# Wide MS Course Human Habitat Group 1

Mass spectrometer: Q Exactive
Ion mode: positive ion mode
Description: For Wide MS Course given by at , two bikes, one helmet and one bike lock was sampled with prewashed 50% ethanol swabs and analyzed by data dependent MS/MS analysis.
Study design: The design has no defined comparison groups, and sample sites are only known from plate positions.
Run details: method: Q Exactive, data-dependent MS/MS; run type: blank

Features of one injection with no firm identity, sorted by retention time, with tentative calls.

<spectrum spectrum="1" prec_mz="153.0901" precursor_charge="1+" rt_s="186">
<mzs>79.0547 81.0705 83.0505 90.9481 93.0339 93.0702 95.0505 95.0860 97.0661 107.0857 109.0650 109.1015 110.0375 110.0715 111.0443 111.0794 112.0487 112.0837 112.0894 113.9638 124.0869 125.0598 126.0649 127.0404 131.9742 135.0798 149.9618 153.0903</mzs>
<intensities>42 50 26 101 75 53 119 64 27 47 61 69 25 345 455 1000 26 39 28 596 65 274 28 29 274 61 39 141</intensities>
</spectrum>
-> Precursor loses C2H4 to 125.0598, C2H2O to 111.0794, C3H6 to 111.0443. Small ions: 125.0598 C7H9O2+, 111.0443 C6H7O2+, 110.0715 C5H8N3+, 109.1015 C8H13+, 109.0650 C7H9O+, 95.0860 C7H11+, 93.0702 C7H9+, 93.0339 C6H5O+, 81.0705 C6H9+. Often a marker: 110.0715 (histidine immonium); isomers are possible.

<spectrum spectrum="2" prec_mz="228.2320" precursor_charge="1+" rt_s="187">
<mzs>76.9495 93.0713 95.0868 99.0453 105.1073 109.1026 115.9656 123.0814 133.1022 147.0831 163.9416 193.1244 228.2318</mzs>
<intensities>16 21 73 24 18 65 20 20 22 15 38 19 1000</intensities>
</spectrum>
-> The ion is C14H30NO+. A better scan would help confirm this.

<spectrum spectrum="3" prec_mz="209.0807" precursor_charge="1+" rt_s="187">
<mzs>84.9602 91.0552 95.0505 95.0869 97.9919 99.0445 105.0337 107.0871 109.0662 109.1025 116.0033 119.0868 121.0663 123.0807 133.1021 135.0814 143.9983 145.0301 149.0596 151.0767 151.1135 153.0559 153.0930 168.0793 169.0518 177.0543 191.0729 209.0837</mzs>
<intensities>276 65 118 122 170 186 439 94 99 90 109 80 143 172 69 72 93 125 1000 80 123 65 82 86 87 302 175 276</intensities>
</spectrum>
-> Likely formula C11H12O4 ([M+H]+, ion C11H13O4+). (p = 0.81).
Ranked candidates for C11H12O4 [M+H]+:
methyl 2-methoxy-3-oxo-3-phenylpropanoate, COC(=O)C(OC)C(=O)c1ccccc1: 0.07
3,3-dimethoxy-1-phenylpropane-1,2-dione, COC(OC)C(=O)C(=O)c1ccccc1: 0.04
none of these: 0.89
Peak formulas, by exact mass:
91.0552 C7H7+
95.0505 C6H7O+
99.0445 C5H7O2+
105.0337 C7H5O+
109.0662 C7H9O+
109.1025 C8H13+ (C3O4 lost)
119.0868 C9H11+ (C2H2O4 lost)
123.0807 C8H11O+ (C3H2O3 lost)
135.0814 C9H11O+ (C2H2O3 lost)
149.0596 C9H9O2+ (C2H4O2 lost)
151.0767 C9H11O2+ (C2H2O2 lost)
153.0559 C8H9O3+ (C3H4O lost)
177.0543 C10H9O3+ (CH4O lost)
209.0837 C11H13O4+ precursor

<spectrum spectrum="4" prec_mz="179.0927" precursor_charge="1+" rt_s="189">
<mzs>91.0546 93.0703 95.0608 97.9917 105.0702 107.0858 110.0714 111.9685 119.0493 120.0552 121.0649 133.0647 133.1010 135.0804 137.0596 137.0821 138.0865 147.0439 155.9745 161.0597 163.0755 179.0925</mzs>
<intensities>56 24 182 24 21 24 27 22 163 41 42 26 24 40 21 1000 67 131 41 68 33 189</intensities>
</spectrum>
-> Tentative composition C8H11N4O+. (p = 0.80).
Peak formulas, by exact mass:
95.0608 C5H7N2+ (C3H4N2O lost)
137.0821 C6H9N4+ (C2H2O lost)
147.0439 C7H5N3O+•
179.0925 C8H11N4O+ precursor

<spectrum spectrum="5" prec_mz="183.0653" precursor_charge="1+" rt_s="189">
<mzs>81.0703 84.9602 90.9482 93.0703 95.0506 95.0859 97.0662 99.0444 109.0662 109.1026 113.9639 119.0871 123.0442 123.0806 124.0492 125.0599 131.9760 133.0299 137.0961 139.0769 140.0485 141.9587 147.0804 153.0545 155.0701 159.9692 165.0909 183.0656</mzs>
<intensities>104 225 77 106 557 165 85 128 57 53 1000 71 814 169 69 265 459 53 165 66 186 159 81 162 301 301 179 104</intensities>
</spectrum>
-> Likely formula C9H10O4 ([M+H]+, ion C9H11O4+).

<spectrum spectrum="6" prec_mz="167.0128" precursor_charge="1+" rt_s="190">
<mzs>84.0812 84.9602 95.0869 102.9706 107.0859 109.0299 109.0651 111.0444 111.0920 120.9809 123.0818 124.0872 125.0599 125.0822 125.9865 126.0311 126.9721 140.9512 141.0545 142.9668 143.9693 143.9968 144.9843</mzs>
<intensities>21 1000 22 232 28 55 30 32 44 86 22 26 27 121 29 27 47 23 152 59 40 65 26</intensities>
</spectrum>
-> Likely inorganic or metal-containing ion. (p = 0.80)

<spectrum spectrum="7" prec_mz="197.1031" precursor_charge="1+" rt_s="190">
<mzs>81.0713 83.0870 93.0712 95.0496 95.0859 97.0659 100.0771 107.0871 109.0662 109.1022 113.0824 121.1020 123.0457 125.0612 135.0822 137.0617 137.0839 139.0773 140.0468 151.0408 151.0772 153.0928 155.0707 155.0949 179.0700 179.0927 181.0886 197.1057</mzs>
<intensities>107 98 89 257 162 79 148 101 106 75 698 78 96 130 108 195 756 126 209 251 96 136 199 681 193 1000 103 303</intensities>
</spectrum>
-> Likely formula C8H12N4O2 ([M+H]+, ion C8H13N4O2+).

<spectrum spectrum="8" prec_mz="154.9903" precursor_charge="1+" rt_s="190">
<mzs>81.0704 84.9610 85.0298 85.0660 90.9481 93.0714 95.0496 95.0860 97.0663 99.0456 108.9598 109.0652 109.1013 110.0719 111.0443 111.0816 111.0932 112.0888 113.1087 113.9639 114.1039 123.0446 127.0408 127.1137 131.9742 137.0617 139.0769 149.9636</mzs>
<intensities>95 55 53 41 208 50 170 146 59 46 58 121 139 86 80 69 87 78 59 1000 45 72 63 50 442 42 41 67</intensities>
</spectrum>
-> Likely iron adduct ion: FeC4H7N2O+. (p = 0.92)

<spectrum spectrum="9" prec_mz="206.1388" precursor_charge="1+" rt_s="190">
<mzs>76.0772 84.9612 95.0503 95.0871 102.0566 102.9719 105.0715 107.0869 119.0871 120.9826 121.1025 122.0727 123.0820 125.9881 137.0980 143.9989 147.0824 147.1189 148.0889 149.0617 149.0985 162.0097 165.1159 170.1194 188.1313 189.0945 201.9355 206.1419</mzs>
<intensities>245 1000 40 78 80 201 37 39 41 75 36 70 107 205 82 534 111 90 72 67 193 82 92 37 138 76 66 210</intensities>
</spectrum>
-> Tentative composition C9H20NO4+. The call may need more than this one scan. Much of the strong signal is not assigned to this ion.

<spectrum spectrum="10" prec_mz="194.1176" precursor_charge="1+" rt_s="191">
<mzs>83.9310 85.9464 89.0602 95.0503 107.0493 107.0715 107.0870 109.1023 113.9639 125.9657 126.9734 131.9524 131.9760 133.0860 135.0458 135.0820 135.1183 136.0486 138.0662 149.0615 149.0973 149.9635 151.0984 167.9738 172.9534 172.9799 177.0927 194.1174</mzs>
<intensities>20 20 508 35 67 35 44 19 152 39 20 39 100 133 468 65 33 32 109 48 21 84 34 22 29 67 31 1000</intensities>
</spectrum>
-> The ion is C11H16NO2+. A better scan would help confirm this.

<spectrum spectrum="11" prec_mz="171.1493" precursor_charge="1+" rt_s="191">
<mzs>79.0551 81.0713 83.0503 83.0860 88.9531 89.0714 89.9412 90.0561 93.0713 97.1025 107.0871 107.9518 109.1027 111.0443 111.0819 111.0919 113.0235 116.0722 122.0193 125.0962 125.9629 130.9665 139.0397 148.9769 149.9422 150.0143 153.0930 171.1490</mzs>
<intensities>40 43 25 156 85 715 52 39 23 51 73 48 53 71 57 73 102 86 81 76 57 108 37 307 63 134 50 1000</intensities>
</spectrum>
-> Likely formula C9H18N2O ([M+H]+, ion C9H19N2O+). (p = 0.88).
Ranked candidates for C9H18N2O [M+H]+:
1-Cyclohexyl-3-ethylurea, CCNC(=O)NC1CCCCC1: 0.12
none of these: 0.88
Peak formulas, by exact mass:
79.0551 C6H7+ (C3H12N2O lost)
83.0860 C6H11+ (C3H8N2O lost)
89.0714 C3H9N2O+ (C6H10 lost)
97.1025 C7H13+ (C2H6N2O lost)
111.0919 C6H11N2+ (C3H8O lost)
125.0962 C8H13O+ (CH6N2 lost)
171.1490 C9H19N2O+ precursor

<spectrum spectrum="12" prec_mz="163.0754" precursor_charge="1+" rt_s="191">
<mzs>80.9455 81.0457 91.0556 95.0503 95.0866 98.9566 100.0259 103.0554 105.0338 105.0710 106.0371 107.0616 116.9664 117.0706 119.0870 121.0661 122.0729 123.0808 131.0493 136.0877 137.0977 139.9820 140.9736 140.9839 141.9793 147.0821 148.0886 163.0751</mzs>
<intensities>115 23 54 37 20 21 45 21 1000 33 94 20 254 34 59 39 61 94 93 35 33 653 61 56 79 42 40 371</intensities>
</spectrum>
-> The ion is C10H11O2+.

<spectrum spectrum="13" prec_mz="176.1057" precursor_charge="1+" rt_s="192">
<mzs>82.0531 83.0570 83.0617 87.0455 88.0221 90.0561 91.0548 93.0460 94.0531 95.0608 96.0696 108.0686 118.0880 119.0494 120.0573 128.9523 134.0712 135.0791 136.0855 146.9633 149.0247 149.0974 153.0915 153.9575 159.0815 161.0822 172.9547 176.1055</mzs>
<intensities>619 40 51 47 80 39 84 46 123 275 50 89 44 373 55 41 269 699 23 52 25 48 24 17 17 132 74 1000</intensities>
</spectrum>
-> Small ions: 91.0548 C7H7+.

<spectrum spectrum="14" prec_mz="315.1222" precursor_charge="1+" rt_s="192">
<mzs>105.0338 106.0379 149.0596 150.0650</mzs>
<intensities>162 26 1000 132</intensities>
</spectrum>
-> [M+H]+ of C18H18O5; probably Diethylene glycol dibenzoate, O=C(OCCOCCOC(=O)c1ccccc1)c1ccccc1 or a near isomer. (p = 0.89).
Ranked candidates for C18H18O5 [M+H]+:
Diethylene glycol dibenzoate, O=C(OCCOCCOC(=O)c1ccccc1)c1ccccc1: 0.42
none of these: 0.58
Peak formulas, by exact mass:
105.0338 C7H5O+
149.0596 C9H9O2+

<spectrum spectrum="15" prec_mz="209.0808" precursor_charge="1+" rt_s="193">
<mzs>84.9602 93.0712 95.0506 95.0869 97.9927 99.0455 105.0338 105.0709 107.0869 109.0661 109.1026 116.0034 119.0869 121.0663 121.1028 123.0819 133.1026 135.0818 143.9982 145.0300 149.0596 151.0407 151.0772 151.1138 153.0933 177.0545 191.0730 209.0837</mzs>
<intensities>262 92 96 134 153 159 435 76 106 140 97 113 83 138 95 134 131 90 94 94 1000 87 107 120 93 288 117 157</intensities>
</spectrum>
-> Likely formula C11H12O4 ([M+H]+, ion C11H13O4+). (p = 0.81).
Ranked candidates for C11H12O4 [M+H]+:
methyl 2-methoxy-3-oxo-3-phenylpropanoate, COC(=O)C(OC)C(=O)c1ccccc1: 0.07
3,3-dimethoxy-1-phenylpropane-1,2-dione, COC(OC)C(=O)C(=O)c1ccccc1: 0.04
none of these: 0.89
Peak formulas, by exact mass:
93.0712 C7H9+
105.0338 C7H5O+
105.0709 C8H9+
107.0869 C8H11+
109.0661 C7H9O+
109.1026 C8H13+ (C3O4 lost)
119.0869 C9H11+ (C2H2O4 lost)
123.0819 C8H11O+ (C3H2O3 lost)
135.0818 C9H11O+ (C2H2O3 lost)
149.0596 C9H9O2+ (C2H4O2 lost)
177.0545 C10H9O3+ (CH4O lost)
209.0837 C11H13O4+ precursor

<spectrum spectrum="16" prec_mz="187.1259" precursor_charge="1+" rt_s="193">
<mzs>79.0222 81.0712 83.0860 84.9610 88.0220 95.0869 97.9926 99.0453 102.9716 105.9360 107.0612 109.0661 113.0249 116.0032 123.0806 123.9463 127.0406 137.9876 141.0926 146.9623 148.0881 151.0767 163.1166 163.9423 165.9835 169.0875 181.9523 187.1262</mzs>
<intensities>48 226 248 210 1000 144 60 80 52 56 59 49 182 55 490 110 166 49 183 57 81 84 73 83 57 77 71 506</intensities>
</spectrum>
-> Tentative composition C9H19N2S+. The call may need more than this one scan.

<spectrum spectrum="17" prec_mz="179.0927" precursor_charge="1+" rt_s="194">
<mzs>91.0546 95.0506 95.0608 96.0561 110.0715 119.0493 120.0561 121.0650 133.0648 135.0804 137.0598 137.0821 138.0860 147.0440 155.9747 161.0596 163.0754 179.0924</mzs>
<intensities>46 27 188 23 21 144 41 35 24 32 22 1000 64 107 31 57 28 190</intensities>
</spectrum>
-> Tentative composition C8H11N4O+. (p = 0.80).
Peak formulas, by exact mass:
95.0608 C5H7N2+ (C3H4N2O lost)
120.0561 C6H6N3+ (C2H5NO lost)
137.0821 C6H9N4+ (C2H2O lost)
147.0440 C7H5N3O+•
179.0924 C8H11N4O+ precursor

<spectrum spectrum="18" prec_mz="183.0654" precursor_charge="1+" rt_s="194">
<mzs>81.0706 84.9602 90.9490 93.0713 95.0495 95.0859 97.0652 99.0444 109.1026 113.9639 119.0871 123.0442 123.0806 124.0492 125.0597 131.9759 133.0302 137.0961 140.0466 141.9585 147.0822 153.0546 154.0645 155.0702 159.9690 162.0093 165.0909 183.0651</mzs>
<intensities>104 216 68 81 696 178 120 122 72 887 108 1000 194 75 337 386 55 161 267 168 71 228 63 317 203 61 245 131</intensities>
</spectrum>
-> Tentatively Syringaldehyde, COc1cc(C=O)cc(OC)c1O or a related isomer (C9H10O4, [M+H]+). (p = 0.54).
Ranked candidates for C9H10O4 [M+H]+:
Syringaldehyde, COc1cc(C=O)cc(OC)c1O: 0.19
none of these: 0.81
Peak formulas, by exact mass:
81.0706 C6H9+
95.0495 C6H7O+ (C3H4O3 lost)
95.0859 C7H11+ (C2O4 lost)
97.0652 C6H9O+ (C3H2O3 lost)
99.0444 C5H7O2+ (C4H4O2 lost)
123.0442 C7H7O2+ (C2H4O2 lost)
125.0597 C7H9O2+ (C2H2O2 lost)
140.0466 C7H8O3+•
153.0546 C8H9O3+ (CH2O lost)
155.0702 C8H11O3+ (CO lost)
183.0651 C9H11O4+ precursor

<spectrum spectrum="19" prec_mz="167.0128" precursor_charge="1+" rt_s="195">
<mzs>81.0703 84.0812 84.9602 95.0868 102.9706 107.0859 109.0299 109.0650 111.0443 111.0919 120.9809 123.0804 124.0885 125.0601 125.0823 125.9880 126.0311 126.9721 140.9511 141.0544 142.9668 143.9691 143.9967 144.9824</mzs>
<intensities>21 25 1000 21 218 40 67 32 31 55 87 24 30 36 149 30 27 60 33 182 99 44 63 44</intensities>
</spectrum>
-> Likely inorganic or metal-containing ion. A better scan would help confirm this. (p = 0.78)
